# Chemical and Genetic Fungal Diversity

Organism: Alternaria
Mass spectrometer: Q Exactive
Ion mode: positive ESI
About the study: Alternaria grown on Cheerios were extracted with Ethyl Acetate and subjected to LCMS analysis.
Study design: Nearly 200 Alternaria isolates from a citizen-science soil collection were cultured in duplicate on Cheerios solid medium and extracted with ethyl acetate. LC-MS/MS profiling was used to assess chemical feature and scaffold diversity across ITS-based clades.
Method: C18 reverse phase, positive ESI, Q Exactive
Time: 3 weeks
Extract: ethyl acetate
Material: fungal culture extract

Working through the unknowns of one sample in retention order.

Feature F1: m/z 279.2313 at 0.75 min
• 67.0542 49 <C5H7+>
• 71.0856 17 <C5H11+>
• 81.0698 72 <C6H9+>
• 95.0854 79 <C7H11+>
• 109.1009 43 <C8H13+>
• 123.1166 29 <C9H15+>
• 137.1325 16 <C10H17+>
• 149.0231 100
• 205.0850 16
• 214.9636 15
• 215.0221 24
• 217.0852 21
• 219.0643 27
• 233.0329 32
• 237.9786 18
• 243.0635 19
• 261.0750 38
• 279.2313 62 <precursor>
Result: Composition C18H31O2+; not identified further. Estimated probability 1.00.

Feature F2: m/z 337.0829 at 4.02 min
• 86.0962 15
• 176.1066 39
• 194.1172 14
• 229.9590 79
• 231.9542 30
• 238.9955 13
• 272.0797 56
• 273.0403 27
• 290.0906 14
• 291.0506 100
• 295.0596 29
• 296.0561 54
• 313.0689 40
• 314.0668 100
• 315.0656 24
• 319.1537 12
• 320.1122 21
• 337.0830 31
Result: Low-mass fragments fit 86.0962 C5H12N+.

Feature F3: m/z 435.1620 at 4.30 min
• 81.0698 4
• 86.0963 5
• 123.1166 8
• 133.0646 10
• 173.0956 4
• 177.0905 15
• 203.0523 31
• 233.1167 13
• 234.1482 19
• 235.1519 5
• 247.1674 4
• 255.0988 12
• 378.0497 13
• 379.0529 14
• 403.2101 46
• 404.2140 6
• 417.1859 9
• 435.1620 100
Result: Losses from the precursor: C6H12O6 to 255.0988. Low-mass fragments fit 123.1166 C9H15+, 86.0963 C5H12N+, 81.0698 C6H9+.

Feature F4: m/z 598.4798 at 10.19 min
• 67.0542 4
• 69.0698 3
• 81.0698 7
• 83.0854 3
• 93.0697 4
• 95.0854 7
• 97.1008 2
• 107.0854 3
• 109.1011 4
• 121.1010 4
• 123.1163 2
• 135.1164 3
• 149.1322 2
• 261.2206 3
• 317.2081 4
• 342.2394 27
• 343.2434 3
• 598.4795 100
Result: Tentative formulas, best first: C31H69NO7P+ (91% of fragment height). Low-mass fragments fit 149.1322 C11H17+, 135.1164 C10H15+, 123.1163 C9H15+, 109.1011 C8H13+, 107.0854 C8H11+, 97.1008 C7H13+, 95.0854 C7H11+, 93.0697 C7H9+, 83.0854 C6H11+, 81.0698 C6H9+, 69.0698 C5H9+, 67.0542 C5H7+.

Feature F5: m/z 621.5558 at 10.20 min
• 62.0602 8 <C2H8NO+>
• 67.0542 5 <C5H7+>
• 69.0699 4
• 81.0699 7 <C6H9+>
• 83.0853 4
• 93.0697 3
• 95.0854 7 <C7H11+>
• 107.0854 3
• 109.1010 7 <C8H13+>
• 121.1010 4
• 196.1329 24 <C11H18NO2+>
• 214.1434 17 <C11H20NO3+>
• 277.2160 5 <C18H29O2+>
• 282.2787 7 <C18H36NO+>
• 320.2577 100 <C20H34NO2+>
• 321.2617 10
• 338.2683 24 <C20H36NO3+>
• 576.4974 10 <C36H66NO4+ (C2H7N lost)>
Result: Ion formula probably C38H73N2O4+. Estimated probability 0.57.
